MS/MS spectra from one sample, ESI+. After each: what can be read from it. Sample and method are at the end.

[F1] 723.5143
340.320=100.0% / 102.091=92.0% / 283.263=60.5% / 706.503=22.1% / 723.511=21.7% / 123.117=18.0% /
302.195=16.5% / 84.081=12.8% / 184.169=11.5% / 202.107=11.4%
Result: By mass alone: 123.117 C9H15+, 102.091 C5H12NO+, 84.081 C5H10N+. No confident formula. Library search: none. tR 0.7 min.

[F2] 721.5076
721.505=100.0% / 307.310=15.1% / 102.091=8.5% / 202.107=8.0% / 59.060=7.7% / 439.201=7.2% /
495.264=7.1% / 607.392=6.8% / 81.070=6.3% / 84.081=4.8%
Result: Composition C44H70N2O4P+; not identified further. Another ion of the same compound would help confirm this. tR 0.7 min.

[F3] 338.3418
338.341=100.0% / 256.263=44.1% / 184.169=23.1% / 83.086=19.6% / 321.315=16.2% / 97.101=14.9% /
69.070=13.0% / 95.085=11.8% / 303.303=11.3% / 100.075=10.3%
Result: Mass differences fit NH3 to 321.315. Tentatively the lipid FA 22:1 amide (C22H43NO, [M+H]+). Confidence 0.57. tR 0.7 min.

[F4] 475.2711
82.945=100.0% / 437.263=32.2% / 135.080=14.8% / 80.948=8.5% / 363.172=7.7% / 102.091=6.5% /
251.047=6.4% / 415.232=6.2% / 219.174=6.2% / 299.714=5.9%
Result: By mass alone: 135.080 C9H11O+, 102.091 C5H12NO+. No confident formula. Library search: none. tR 0.8 min.

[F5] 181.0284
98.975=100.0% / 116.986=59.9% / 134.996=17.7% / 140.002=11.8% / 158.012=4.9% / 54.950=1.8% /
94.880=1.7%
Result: Probably not a sample metabolite as such: calcium adduct ion, CaC6H9N2O2+. Confidence 0.89. tR 0.7 min.

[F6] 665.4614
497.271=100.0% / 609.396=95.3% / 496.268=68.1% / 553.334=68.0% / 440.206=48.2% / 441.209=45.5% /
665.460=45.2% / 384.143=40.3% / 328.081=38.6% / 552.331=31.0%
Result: Ion formula probably C42H64O4P+. What was isolated is the M+2 isotope of that ion. tR 0.8 min.

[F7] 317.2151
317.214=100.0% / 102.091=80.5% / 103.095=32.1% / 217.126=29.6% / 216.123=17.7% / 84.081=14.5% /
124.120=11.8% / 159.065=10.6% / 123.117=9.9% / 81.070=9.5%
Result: [M+H]+ of C16H29NO5; best candidate, uncertain: COC(=O)CCC(=O)OCCN1C(C)(C)CC(O)CC1(C)C. What was isolated is the M+1 isotope of that ion. Confidence 0.54. tR 0.8 min.

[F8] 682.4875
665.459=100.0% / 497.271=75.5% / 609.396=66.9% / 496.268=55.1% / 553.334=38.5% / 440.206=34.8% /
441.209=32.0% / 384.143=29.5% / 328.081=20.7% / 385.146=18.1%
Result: Ion formula probably C42H67NO4P+. What was isolated is the M+2 isotope of that ion. tR 0.7 min.

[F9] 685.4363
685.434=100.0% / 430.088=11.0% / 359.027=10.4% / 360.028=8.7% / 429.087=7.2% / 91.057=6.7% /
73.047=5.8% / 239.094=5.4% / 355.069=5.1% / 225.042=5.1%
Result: Reads as siloxane background ion. Confidence 0.95. tR 0.7 min.

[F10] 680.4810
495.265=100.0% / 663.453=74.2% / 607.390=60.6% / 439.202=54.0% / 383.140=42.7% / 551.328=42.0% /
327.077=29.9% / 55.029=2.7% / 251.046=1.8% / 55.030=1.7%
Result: Likely Tris(2,4-di-tert-butylphenyl)phosphate, CC(C)(C)c1ccc(OP(=O)(Oc2ccc(C(C)(C)C)cc2C(C)(C)C)Oc2ccc(C(C)(C)C)cc2C(C)(C)C)c(C(C)(C)C)c1 (C42H63O4P, [M+NH4]+). Confidence 0.84. tR 0.8 min.
Possible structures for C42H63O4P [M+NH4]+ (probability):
- Tris(2,4-di-tert-butylphenyl)phosphate, CC(C)(C)c1ccc(OP(=O)(Oc2ccc(C(C)(C)C)cc2C(C)(C)C)Oc2ccc(C(C)(C)C)cc2C(C)(C)C)c(C(C)(C)C)c1 0.84
- other 0.16

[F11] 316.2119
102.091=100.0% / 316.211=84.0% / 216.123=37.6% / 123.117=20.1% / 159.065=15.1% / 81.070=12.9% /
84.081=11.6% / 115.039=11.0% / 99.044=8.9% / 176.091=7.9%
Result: [M+H]+ of C16H29NO5; best candidate, uncertain: COC(=O)CCC(=O)OCCN1C(C)(C)CC(O)CC1(C)C. Confidence 0.62. tR 0.8 min.
Possible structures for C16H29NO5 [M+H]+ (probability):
- COC(=O)CCC(=O)OCCN1C(C)(C)CC(O)CC1(C)C 0.62
- C=C(CC(=O)OC)OOCCN1C(C)(C)CC(O)CC1(C)C 0.07
- COC(=O)CCC(=O)OCCN1C(C)(C)CCC(O)C1(C)C 0.05
- other 0.26

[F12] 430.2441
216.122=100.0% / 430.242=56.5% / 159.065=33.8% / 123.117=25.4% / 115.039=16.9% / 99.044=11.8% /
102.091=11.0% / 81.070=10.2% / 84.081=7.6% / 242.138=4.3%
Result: Likely COC(=O)CCC(=O)OCCN1C(C)(C)CC(OC(=O)CCC(=O)OC)CC1(C)C (C21H35NO8, [M+H]+). Likely class: Carboxylic acids and derivatives. Confidence 0.77. tR 0.7 min.
Possible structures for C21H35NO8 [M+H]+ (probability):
- COC(=O)CCC(=O)OCCN1C(C)(C)CC(OC(=O)CCC(=O)OC)CC1(C)C 0.77
- other 0.23

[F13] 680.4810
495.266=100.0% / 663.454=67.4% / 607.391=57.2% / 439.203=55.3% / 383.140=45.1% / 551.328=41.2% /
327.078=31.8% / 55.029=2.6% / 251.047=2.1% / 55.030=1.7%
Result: Mass differences fit NH3 to 663.454. Likely Tris(2,4-di-tert-butylphenyl)phosphate, CC(C)(C)c1ccc(OP(=O)(Oc2ccc(C(C)(C)C)cc2C(C)(C)C)Oc2ccc(C(C)(C)C)cc2C(C)(C)C)c(C(C)(C)C)c1 (C42H63O4P, [M+NH4]+). Confidence 0.84. tR 0.7 min.
Possible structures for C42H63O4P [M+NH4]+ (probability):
- Tris(2,4-di-tert-butylphenyl)phosphate, CC(C)(C)c1ccc(OP(=O)(Oc2ccc(C(C)(C)C)cc2C(C)(C)C)Oc2ccc(C(C)(C)C)cc2C(C)(C)C)c(C(C)(C)C)c1 0.84
- other 0.16

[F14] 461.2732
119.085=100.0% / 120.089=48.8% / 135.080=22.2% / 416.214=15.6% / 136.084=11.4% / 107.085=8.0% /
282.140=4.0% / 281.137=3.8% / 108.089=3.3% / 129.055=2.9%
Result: By mass alone: 135.080 C9H11O+, 119.085 C9H11+, 107.085 C8H11+. No confident formula. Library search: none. tR 0.8 min.

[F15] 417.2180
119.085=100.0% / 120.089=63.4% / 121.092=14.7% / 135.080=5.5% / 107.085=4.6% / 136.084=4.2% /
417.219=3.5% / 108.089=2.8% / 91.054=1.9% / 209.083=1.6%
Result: By mass alone: 135.080 C9H11O+, 119.085 C9H11+. No confident formula. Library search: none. tR 0.8 min.

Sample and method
MS platform: Thermo Fusion
Material: metabolite standards
Run type: standard
Method: positive ion mode
Dataset: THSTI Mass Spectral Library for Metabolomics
Keywords: metabolomics, standards
